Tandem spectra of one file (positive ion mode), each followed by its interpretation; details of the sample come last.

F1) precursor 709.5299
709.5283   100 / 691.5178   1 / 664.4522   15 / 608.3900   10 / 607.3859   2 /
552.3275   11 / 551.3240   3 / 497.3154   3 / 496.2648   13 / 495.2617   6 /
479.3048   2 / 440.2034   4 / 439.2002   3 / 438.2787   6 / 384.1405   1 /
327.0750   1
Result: Best ion formula, uncertain: C38H74N2NaO8+. This ion alone may not settle the call. RT 13.1 min.

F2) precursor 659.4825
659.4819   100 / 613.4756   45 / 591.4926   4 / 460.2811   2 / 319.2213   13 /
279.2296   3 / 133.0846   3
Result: Mass differences fit CH2O2 to 613.4756. Fragments with one fitting formula: 133.0846 C6H13O3+. RT 12.9 min.

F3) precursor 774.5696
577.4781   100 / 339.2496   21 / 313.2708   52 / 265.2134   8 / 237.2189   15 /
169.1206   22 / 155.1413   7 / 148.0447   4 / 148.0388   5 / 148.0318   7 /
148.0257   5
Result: Fragments with one fitting formula: 169.1206 C10H17O2+, 155.1413 C10H19O+. RT 12.9 min.

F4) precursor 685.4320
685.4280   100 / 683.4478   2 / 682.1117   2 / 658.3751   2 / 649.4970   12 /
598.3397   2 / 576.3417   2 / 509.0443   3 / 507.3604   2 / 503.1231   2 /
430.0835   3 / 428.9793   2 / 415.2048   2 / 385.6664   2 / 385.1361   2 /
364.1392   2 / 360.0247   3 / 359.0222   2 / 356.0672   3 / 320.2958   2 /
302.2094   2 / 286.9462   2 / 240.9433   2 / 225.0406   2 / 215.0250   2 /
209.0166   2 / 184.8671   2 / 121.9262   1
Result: Composition C42H63NaO4P+; not identified further. This ion alone may not settle the call. RT 13.4 min.

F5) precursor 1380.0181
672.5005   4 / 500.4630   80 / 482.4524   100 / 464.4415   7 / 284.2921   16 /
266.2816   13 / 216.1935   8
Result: Best ion formula, uncertain: C74H143N2O20+. This ion alone may not settle the call. Confidence 0.52. RT 12.6 min.
Peaks: 216.1935 C12H26NO2+; 266.2816 C18H36N+; 284.2921 C18H38NO+; 464.4415 C30H58NO2+; 482.4524 C30H60NO3+; 500.4630 C30H62NO4+

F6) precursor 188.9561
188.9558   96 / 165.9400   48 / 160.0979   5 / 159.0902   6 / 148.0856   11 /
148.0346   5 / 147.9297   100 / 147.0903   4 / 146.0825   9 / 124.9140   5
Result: Unassigned. RT 12.8 min.

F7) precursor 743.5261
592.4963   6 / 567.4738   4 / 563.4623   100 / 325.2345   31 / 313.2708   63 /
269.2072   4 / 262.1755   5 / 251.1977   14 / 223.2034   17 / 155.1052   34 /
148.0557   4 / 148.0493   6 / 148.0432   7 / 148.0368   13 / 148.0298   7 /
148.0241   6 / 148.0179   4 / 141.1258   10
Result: Mass differences fit C6H12O6 to 563.4623. Fragments with one fitting formula: 155.1052 C9H15O2+, 141.1258 C9H17O+. RT 12.5 min.

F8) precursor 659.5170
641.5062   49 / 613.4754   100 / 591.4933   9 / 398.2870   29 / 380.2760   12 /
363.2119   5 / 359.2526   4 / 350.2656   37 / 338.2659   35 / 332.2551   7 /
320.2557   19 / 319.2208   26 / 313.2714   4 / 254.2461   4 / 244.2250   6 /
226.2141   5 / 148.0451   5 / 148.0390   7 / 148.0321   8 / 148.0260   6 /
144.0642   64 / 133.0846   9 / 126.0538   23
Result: Mass differences fit H2O to 641.5062, C2H6O to 613.4754. Fragments with one fitting formula: 144.0642 C6H10NO3+, 133.0846 C6H13O3+, 126.0538 C6H8NO2+. RT 12.4 min.

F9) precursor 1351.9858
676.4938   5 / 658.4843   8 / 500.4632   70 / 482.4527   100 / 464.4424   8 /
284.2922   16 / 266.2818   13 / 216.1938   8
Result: Best ion formula, uncertain: C72H139N2O20+. This ion alone may not settle the call. Confidence 0.53. RT 12.6 min.
Peaks: 216.1938 C12H26NO2+; 266.2818 C18H36N+; 284.2922 C18H38NO+; 464.4424 C30H58NO2+; 482.4527 C30H60NO3+; 500.4632 C30H62NO4+

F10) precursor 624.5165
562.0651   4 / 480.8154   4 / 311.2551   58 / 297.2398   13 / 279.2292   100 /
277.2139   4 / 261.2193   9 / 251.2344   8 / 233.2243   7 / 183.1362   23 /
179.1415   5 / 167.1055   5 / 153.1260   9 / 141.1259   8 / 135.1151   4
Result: Fragments with one fitting formula: 153.1260 C10H17O+, 141.1259 C9H17O+. Formula candidates: C37H70NO6+ 0.42. RT 12.7 min.

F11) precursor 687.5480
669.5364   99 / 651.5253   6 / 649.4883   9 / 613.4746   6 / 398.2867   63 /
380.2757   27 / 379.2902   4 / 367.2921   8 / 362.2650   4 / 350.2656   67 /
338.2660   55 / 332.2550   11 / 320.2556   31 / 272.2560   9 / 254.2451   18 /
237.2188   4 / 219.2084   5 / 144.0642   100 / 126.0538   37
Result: Best ion formula, uncertain: C38H75N2O8+. A better scan would help confirm this. Confidence 0.68. RT 13.0 min.
Peaks: 126.0538 C6H8NO2+; 144.0642 C6H10NO3+; 219.2084 C16H27+; 237.2188 C16H29O+; 254.2451 C16H32NO+; 272.2560 C16H34NO2+; 320.2556 C20H34NO2+; 332.2550 C21H34NO2+; 338.2660 C20H36NO3+; 350.2656 C21H36NO3+; 362.2650 C22H36NO3+; 367.2921 C21H39N2O3+; 398.2867 C22H40NO5+; 613.4746 C34H65N2O7+ (loss of C4H10O); 651.5253 C38H71N2O6+ (loss of 2 H2O); 669.5364 C38H73N2O7+ (loss of H2O)

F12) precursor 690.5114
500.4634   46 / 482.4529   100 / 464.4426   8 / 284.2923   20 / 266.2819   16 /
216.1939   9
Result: Likely the lipid HexCer 31:1;O4 (C37H71NO10, [M+H]+). Confidence 0.79. RT 12.5 min.
Peaks: 216.1939 C12H26NO2+; 266.2819 C18H36N+; 284.2923 C18H38NO+; 464.4426 C30H58NO2+; 482.4529 C30H60NO3+; 500.4634 C30H62NO4+ (loss of C7H10O6)

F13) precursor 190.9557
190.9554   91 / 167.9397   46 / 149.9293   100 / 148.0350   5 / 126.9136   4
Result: Likely inorganic or metal-containing ion. Confidence 0.80. RT 13.3 min.

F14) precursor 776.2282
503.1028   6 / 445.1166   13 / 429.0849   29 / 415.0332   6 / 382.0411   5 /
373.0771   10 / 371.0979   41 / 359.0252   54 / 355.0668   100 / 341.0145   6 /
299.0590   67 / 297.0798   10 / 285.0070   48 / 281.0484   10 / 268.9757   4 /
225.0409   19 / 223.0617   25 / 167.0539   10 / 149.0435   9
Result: Likely siloxane background ion. Confidence 0.95. RT 12.6 min.

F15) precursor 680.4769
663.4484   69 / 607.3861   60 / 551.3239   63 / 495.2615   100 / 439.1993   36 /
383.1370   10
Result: Likely Tris(2,4-di-tert-butylphenyl)phosphate, CC(C)(C)c1ccc(OP(=O)(Oc2ccc(C(C)(C)C)cc2C(C)(C)C)Oc2ccc(C(C)(C)C)cc2C(C)(C)C)c(C(C)(C)C)c1 (C42H63O4P, [M+NH4]+). Confidence 0.72. RT 13.2 min.
Possible structures for C42H63O4P [M+NH4]+ (probability): Tris(2,4-di-tert-butylphenyl)phosphate, CC(C)(C)c1ccc(OP(=O)(Oc2ccc(C(C)(C)C)cc2C(C)(C)C)Oc2ccc(C(C)(C)C)cc2C(C)(C)C)c(C(C)(C)C)c1 (0.72); tris(3,5-ditert-butylphenyl) phosphate, CC(C)(C)c1cc(OP(=O)(Oc2cc(C(C)(C)C)cc(C(C)(C)C)c2)Oc2cc(C(C)(C)C)cc(C(C)(C)C)c2)cc(C(C)(C)C)c1 (0.04); other (0.24)
Peaks: 383.1370 C22H24O4P+; 439.1993 C26H32O4P+; 495.2615 C30H40O4P+ (loss of C12H27N); 551.3239 C34H48O4P+ (loss of C8H19N); 607.3861 C38H56O4P+ (loss of C4H11N); 663.4484 C42H64O4P+ (loss of NH3)

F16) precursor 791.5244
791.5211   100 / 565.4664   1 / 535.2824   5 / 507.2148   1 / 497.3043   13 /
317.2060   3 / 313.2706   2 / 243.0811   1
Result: Best ion formula, uncertain: C43H76NaO11+. Confidence 0.68. RT 13.0 min.
Peaks: 243.0811 C9H16NaO6+; 313.2706 C19H37O3+; 317.2060 C18H30NaO3+; 497.3043 C25H46NaO8+; 507.2148 C24H36NaO10+; 535.2824 C27H44NaO9+; 791.5211 C43H76NaO11+ precursor

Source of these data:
Instrument: Orbitrap Fusion
Preparation in this study: Positive mode LC-MS/MS on an Orbitrap Fusion; MS2 acquisition.
This injection: method: positive mode, MS2, Orbitrap Fusion
Title: DOM Interlab-LCMS 2021 - lab20
MassIVE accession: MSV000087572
